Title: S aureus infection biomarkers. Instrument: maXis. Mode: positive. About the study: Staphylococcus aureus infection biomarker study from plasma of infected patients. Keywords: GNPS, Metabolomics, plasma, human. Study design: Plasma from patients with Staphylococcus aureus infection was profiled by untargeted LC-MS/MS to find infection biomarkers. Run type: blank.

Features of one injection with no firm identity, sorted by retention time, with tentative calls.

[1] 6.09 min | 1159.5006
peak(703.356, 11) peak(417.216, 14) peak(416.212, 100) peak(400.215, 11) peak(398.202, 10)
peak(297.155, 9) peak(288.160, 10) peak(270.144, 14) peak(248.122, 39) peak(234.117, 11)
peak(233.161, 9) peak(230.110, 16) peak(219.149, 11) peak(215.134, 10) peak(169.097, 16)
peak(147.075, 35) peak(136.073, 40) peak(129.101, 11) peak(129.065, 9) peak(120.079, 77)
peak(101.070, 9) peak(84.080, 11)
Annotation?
Low-mass fragments fit 147.075 C5H11N2O3+, 101.070 C4H9N2O+, 84.080 C5H10N+. No formula scored well. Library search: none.

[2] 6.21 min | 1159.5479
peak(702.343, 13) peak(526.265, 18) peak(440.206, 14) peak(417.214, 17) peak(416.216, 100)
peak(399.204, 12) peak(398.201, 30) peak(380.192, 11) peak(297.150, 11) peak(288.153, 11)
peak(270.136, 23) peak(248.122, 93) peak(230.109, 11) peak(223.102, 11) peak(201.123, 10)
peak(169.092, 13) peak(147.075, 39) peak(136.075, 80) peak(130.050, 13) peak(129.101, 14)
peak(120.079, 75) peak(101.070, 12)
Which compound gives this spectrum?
Low-mass fragments fit 147.075 C5H11N2O3+, 101.070 C4H9N2O+. No formula scored well. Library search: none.

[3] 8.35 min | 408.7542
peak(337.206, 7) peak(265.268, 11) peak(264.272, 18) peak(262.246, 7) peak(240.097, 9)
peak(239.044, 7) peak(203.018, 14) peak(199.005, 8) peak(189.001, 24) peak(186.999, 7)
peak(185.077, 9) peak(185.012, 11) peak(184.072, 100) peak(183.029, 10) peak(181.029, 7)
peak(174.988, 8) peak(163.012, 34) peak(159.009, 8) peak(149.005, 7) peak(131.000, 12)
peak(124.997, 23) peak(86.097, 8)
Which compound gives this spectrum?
Low-mass fragments fit 86.097 C5H12N+. No formula scored well. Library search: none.

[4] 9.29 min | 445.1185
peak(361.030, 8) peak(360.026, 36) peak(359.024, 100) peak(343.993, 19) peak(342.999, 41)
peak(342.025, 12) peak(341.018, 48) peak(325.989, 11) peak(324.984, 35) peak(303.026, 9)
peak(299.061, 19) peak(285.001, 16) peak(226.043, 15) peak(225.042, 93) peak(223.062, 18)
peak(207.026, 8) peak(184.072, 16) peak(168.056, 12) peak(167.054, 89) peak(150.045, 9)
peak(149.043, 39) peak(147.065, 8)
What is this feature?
Reads as siloxane background ion.

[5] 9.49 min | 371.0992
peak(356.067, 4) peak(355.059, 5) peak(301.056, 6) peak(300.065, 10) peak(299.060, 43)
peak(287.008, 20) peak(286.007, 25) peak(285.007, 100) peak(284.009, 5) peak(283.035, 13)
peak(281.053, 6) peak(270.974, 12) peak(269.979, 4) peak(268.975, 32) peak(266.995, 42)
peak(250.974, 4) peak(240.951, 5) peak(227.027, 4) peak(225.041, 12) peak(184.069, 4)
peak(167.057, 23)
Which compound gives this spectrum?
Reads as siloxane background ion.

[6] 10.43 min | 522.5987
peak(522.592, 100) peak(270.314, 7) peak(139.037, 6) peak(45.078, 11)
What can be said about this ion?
Ion formula C36H76N+; adduct and structure open. A better scan would help confirm this.

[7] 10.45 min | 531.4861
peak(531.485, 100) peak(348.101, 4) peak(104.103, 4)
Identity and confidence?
Ion formula C32H64N2NaO2+; adduct and structure open. This ion alone may not settle the call.

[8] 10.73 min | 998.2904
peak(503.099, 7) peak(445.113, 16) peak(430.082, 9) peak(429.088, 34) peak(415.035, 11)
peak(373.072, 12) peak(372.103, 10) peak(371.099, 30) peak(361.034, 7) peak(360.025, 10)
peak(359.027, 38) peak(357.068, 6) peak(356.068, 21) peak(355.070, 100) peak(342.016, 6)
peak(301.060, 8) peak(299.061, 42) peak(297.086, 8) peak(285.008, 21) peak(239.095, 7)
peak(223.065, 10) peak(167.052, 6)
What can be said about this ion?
Reads as siloxane background ion.
